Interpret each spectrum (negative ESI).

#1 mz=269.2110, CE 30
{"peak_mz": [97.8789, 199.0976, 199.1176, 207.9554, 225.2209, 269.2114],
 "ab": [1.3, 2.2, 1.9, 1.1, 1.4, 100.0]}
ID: Precursor loses CO2 to 225.2209. Ion formula C16H29O3-; adduct and structure open. This scan alone may not settle the call. RT 0.7 min.

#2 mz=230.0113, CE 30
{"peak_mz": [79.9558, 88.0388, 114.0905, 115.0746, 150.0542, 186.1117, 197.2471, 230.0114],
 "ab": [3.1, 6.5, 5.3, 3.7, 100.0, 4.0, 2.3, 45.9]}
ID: Precursor loses SO3 to 150.0542. Likely formula C8H9NO5S ([M-H]-, ion C8H8NO5S-). This scan alone may not settle the call. RT 0.4 min.
Possible structures for C8H9NO5S [M-H]- (probability): Paracetamol sulfate, CC(=O)Nc1ccc(OS(=O)(=O)O)cc1, p=9%; Benzeneacetamide-4-O-sulphate, NC(=O)Cc1ccc(OS(=O)(=O)O)cc1, p=3%; other, p=88%

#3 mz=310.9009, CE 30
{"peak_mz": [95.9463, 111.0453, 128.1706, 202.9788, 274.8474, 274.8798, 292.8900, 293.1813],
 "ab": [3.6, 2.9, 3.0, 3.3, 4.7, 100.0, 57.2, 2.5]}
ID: Likely inorganic or metal-containing ion. RT 0.3 min.

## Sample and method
Mass spectrometer: Thermo Q Exactive Plus Orbitrap
Method: CSH, negative mode
Run type: pooled QC
Sample metadata: material: Jejunum
Data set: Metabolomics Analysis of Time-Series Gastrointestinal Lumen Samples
